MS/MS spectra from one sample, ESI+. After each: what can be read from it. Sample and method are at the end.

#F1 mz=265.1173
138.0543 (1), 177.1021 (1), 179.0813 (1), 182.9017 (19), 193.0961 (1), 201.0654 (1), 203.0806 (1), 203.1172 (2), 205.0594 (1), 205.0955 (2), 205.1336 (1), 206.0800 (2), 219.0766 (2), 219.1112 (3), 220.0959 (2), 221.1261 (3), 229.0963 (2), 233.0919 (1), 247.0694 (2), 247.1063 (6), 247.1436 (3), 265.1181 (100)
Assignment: Ion formula probably C13H17N2O4+. A better scan would help confirm this. It comes off at 40 s.

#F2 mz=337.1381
138.0544 (1, C7H8NO2+), 140.0699 (2, C7H10NO2+), 147.1124 (2, C6H15N2O2+), 166.0494 (1, C8H8NO3+), 205.0964 (1, C11H13N2O2+), 219.0747 (1, C11H11N2O3+), 259.1071 (1, C14H15N2O3+), 273.1219 (1, C15H17N2O3+), 275.1017 (1, C14H15N2O4+), 275.1389 (2, C15H19N2O3+), 277.0817 (1, C13H13N2O5+), 277.1178 (5, C14H17N2O4+), 291.1018 (1), 291.1331 (3, C15H19N2O4+), 293.1164 (2), 293.1490 (3, C15H21N2O4+), 305.1146 (2), 319.0931 (5), 319.1290 (9, C16H19N2O5+), 319.1642 (1), 320.0841 (1), 337.1393 (100, C16H21N2O6+ precursor)
Assignment: Ion formula probably C16H21N2O6+. It comes off at 41 s.

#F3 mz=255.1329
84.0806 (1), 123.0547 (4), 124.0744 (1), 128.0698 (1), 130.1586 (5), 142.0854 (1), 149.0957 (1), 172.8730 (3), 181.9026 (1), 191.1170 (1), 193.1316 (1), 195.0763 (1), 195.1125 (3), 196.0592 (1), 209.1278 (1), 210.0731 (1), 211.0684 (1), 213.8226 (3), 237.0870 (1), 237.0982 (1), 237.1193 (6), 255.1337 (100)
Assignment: Ion C12H19N2O4+, likely [M+H]+ of C12H18N2O4; structure open. It comes off at 41 s.

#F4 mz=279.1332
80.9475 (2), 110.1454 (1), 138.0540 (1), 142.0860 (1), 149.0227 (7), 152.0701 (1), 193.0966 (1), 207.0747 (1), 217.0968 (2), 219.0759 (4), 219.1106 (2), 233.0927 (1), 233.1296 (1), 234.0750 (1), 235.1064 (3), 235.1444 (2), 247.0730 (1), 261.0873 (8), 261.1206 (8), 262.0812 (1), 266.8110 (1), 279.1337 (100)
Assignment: Ion formula probably C14H19N2O4+. A better scan would help confirm this. It comes off at 42 s.

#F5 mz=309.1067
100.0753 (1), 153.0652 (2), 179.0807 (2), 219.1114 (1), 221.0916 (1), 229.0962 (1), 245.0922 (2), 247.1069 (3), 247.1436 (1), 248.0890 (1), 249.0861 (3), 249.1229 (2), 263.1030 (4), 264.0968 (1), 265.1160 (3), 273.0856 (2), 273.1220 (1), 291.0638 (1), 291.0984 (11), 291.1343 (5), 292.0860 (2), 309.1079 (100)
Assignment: Ion C14H17N2O6+, likely [M+H]+ of C14H16N2O6; structure open. It comes off at 53 s.

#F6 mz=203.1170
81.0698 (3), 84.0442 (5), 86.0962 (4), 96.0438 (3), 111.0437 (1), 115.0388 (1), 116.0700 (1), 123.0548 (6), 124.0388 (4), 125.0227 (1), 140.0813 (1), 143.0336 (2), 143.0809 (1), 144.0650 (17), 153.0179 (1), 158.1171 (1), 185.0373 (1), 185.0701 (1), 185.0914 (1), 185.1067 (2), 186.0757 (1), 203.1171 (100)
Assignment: Ion C12H15N2O+, likely [M+H]+ of C12H14N2O; structure open. It comes off at 53 s.

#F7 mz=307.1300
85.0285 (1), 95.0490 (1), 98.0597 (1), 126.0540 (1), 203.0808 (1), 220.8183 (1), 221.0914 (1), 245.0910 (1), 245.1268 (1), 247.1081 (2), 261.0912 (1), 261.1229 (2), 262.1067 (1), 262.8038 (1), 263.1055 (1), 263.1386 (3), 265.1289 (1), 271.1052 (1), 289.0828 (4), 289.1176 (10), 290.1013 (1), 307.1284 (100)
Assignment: By mass alone: 98.0597 C5H8NO+, 95.0490 C6H7O+, 85.0285 C4H5O2+. It comes off at 56 s.

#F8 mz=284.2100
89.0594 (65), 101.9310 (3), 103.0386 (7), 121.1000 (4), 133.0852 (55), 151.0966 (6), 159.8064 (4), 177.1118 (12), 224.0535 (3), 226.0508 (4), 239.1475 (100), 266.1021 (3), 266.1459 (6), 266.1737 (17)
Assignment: No annotation. It comes off at 133 s.

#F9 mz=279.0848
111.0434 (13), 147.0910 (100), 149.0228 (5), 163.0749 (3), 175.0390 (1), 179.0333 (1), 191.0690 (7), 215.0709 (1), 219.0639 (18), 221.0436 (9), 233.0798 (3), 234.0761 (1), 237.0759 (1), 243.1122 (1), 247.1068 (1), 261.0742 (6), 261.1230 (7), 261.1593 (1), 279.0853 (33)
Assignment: Ion formula probably C14H15O6+. It comes off at 186 s.

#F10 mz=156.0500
86.0961 (2), 93.0569 (5), 94.0647 (100, C6H8N+), 111.0258 (2), 123.0133 (2), 124.0209 (2), 128.1063 (1), 138.0365 (64, C7H8NS+), 139.0443 (16, C7H9NS+•), 141.0236 (5), 156.0471 (48, C7H10NOS+ precursor)
Assignment: Ion C7H10NOS+, likely [M+H]+ of C7H9NOS; structure open. It comes off at 190 s.

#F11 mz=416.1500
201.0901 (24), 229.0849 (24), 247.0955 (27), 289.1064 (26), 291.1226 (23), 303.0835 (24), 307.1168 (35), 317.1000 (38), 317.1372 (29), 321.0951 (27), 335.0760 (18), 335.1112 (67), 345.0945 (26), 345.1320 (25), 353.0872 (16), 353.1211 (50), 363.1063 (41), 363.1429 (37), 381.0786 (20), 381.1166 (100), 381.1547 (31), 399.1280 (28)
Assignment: No confident match or formula. It comes off at 200 s.

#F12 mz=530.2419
83.0490 (3), 85.0283 (33, C4H5O2+), 85.0647 (6, C5H9O+), 99.0434 (8, C5H7O2+), 107.0853 (2), 109.0281 (6, C6H5O2+), 111.0437 (7, C6H7O2+), 113.0593 (37, C6H9O2+), 127.0385 (6, C6H7O3+), 141.0537 (15, C7H9O3+), 143.0699 (2), 145.0494 (2), 159.0647 (100, C7H11O4+), 161.0802 (13, C7H13O4+), 173.0803 (83, C8H13O4+), 191.0906 (6, C8H15O5+), 207.0651 (2), 303.0847 (2), 387.1445 (2), 447.3459 (2), 477.1391 (2), 495.1505 (2)
Assignment: Ion C21H40NO14+, likely [M+NH4]+ of C21H36O14; structure open. It comes off at 225 s.

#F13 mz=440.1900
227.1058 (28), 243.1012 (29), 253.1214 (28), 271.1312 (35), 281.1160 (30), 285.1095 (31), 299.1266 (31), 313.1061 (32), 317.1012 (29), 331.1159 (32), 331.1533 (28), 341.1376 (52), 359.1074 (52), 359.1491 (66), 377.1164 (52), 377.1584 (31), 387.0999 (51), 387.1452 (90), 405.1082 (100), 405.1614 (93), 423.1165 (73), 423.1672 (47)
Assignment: Unknown. It comes off at 249 s.

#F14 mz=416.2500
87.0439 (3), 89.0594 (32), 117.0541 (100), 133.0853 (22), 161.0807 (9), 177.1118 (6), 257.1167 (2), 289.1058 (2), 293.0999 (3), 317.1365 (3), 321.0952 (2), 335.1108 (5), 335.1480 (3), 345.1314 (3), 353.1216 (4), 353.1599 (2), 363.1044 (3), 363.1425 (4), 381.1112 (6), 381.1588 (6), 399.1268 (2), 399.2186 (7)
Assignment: By mass alone: 133.0853 C6H13O3+, 117.0541 C5H9O3+, 89.0594 C4H9O2+. Commonly read as 133.0853 (polyethylene glycol unit), 89.0594 (polyethylene glycol unit), though other structures fit. It comes off at 258 s.

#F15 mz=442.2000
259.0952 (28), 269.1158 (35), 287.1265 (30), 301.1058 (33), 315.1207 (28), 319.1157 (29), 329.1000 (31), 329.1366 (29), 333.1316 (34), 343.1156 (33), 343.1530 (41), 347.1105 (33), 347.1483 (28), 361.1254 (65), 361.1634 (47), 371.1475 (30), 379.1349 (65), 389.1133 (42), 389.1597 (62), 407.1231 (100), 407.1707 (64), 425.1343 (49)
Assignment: Likely metal adduct ion. It comes off at 292 s.

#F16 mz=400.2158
84.0804 (5), 117.0541 (100, C5H9O3+), 161.0802 (10, C7H13O4+), 161.0950 (4), 231.1004 (4), 259.0949 (4), 273.1118 (4), 287.1255 (4), 291.1223 (5), 301.1421 (5), 319.1152 (6), 319.1526 (8), 329.1364 (4), 337.1260 (7), 337.1633 (5), 347.1095 (6), 347.1478 (9), 365.1203 (12), 365.1583 (15), 383.1306 (5), 383.1699 (6), 400.2128 (7, C16H34NO10+ precursor)
Assignment: [M+NH4]+ of C16H30O10; a weak lead is COC(=O)COCCOCCOCCOCCOCCOCC(=O)OC or something close to it. It comes off at 301 s.
Structure candidates for C16H30O10 [M+NH4]+, most likely first: 0.07 COC(=O)COCCOCCOCCOCCOCCOCC(=O)OC; 0.07 O=C(O)CCOCCOCCOCCOCCOCCOCCC(=O)O; 0.86 something else

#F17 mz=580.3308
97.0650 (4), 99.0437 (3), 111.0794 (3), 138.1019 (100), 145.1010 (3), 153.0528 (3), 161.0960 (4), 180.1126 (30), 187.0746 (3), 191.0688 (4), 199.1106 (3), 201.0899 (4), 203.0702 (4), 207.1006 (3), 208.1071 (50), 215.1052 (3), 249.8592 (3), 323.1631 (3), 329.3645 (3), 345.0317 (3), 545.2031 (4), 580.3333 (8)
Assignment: By mass alone: 138.1019 C7H12N3+. Candidate ion formulas, none certain: C28H46N5O8+ 0.08. It comes off at 321 s.

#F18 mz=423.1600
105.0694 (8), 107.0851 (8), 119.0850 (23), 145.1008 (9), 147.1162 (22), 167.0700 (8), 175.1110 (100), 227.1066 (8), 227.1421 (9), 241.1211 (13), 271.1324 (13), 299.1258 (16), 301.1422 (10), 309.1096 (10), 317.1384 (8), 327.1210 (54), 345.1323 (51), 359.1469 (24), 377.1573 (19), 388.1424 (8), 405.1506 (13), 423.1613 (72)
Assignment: Precursor loses H2O to 405.1506. Candidate ion formulas, none certain: C19H28NaO9+ 0.61. Top candidate: [M+Na]+ of C19H28O9. If C19H28NaO9+: peaks explained: 405.1506 C19H26NaO8+, 377.1573 C18H26NaO7+, 345.1323 C19H21O6+, 327.1210 C19H19O5+, 317.1384 C18H21O5+, 301.1422 C18H21O4+, 299.1258 C18H19O4+, 271.1324 C17H19O3+, 241.1211 C16H17O2+, 227.1421 C16H19O+, 227.1066 C15H15O2+, 175.1110 C12H15O+, 167.0700 C9H11O3+, 147.1162 C11H15+, 145.1008 C11H13+, 119.0850 C9H11+, 107.0851 C8H11+, 105.0694 C8H9+. It comes off at 343 s.

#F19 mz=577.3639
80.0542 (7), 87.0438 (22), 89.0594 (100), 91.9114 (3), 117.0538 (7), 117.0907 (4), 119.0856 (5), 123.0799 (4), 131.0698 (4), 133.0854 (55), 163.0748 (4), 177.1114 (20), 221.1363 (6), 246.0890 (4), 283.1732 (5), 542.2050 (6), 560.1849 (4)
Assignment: By mass alone: 133.0854 C6H13O3+, 117.0538 C5H9O3+, 89.0594 C4H9O2+, 87.0438 C4H7O2+. Commonly read as 133.0854 (polyethylene glycol unit), 89.0594 (polyethylene glycol unit), though other structures fit. It comes off at 345 s.

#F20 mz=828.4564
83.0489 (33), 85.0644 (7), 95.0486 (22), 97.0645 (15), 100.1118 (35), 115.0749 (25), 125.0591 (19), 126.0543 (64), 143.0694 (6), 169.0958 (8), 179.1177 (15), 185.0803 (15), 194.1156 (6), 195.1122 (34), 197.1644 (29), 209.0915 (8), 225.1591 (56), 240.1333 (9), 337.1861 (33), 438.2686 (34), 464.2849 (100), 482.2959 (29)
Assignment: By mass alone: 126.0543 C6H8NO2+, 125.0591 C7H9O2+, 115.0749 C6H11O2+, 100.1118 C6H14N+, 97.0645 C6H9O+, 95.0486 C6H7O+, 85.0644 C5H9O+, 83.0489 C5H7O+. It comes off at 387 s.

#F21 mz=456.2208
107.0849 (9, C8H11+), 109.0641 (13, C7H9O+), 117.0540 (100, C5H9O3+), 135.0799 (16, C9H11O+), 177.0900 (16, C11H13O2+), 203.1053 (15, C13H15O2+), 241.1215 (15, C16H17O2+), 269.1530 (10), 297.1472 (15, C19H21O3+), 315.1566 (16, C19H23O4+), 333.1681 (13, C19H25O5+), 343.1530 (24, C20H23O5+), 347.1452 (11), 361.1247 (18), 361.1630 (20, C20H25O6+), 375.1781 (19, C21H27O6+), 389.1576 (17, C21H25O7+), 403.1730 (24, C22H27O7+), 407.1730 (12), 421.1384 (15), 421.1865 (46), 439.2008 (15)
Assignment: Ion formula probably C22H34NO9+. It comes off at 392 s.

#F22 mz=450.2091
149.0951 (8, C10H13O+), 173.0951 (9, C12H13O+), 276.1562 (9), 309.1827 (8, C21H25O2+), 327.1571 (7, C20H23O4+), 337.1417 (8, C21H21O4+), 351.1589 (8, C22H23O4+), 369.1294 (8), 369.1688 (13, C22H25O5+), 369.2065 (8), 387.1789 (16, C22H27O6+), 387.2195 (7), 390.1877 (15), 397.1592 (8), 397.2020 (9), 401.1579 (15, C22H25O7+), 415.1682 (38), 415.2126 (23), 419.1666 (22), 432.2016 (7, C23H30NO7+), 433.1791 (26), 450.2091 (100, C23H32NO8+ precursor)
Assignment: Ion formula probably C23H32NO8+. Another ion of the same compound would help confirm this. It comes off at 409 s.

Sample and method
Source given for the study: environmental samples
Acquired on: Q Exactive
Sample metadata: material: soil dissolved organic matter; setting: Amazon rain-forest soil; extract: solid phase extraction (PPL), methanol; method: C18 reverse phase, positive mode, Q Exactive
Study: Soil DOM
